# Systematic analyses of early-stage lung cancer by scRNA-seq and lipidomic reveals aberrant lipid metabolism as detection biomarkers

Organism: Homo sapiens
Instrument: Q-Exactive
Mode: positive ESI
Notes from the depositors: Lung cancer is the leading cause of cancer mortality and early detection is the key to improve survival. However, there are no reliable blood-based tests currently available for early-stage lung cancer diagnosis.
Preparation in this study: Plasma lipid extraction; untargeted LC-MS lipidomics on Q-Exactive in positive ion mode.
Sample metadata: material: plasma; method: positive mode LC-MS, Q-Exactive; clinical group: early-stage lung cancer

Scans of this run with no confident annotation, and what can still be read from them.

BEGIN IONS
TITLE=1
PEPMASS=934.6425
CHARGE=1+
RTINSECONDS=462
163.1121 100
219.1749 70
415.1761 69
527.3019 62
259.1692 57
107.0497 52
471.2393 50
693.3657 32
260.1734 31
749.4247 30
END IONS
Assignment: [M+NH4]+ of C56H84O10, probably CC(C)(C)c1cc(CCC(=O)OCC(CO)(COC(=O)CCc2cc(C(C)(C)C)c(O)c(C(C)(C)C)c2)COC(=O)CCc2cc(C(C)(C)C)c(O)c(C(C)(C)C)c2)cc(C(C)(C)C)c1O. This scan alone may not settle the call.
Chance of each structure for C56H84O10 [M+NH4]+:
  CC(C)(C)c1cc(CCC(=O)OCC(CO)(COC(=O)CCc2cc(C(C)(C)C)c(O)c(C(C)(C)C)c2)COC(=O)CCc2cc(C(C)(C)C)c(O)c(C(C)(C)C)c2)cc(C(C)(C)C)c1O, p=0.70
  other, p=0.30
Fragment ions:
  m/z 749.4247 C44H61O10+
  m/z 693.3657 C40H53O10+
  m/z 527.3019 C31H43O7+
  m/z 471.2393 C27H35O7+
  m/z 415.1761 C23H27O7+
  m/z 259.1692 C17H23O2+
  m/z 219.1749 C15H23O+ from *Cc1cc(C(C)(C)C)c(O)c(C(C)(C)C)c1
  m/z 163.1121 C11H15O+
  m/z 107.0497 C7H7O+ hydroxybenzyl

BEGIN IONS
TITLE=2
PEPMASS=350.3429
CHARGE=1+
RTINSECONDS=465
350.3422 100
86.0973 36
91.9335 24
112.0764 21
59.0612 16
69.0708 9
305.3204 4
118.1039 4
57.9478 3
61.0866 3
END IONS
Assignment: C23H44NO+; most likely C23H43NO as [M+H]+. No structure assigned. Class: Piperidines.
Fragment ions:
  m/z 350.3422 C23H44NO+ precursor
  m/z 305.3204 C22H41+ (CH3NO lost)
  m/z 112.0764 C6H10NO+
  m/z 86.0973 C5H12N+
  m/z 69.0708 C5H9+

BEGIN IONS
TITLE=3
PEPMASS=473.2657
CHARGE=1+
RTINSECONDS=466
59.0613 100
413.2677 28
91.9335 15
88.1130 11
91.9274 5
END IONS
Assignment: By mass alone: 88.1130 C5H14N+, 59.0613 C2H7N2+. Ranked ion formulas (unconfirmed): C26H37N2O6+ 0.16.
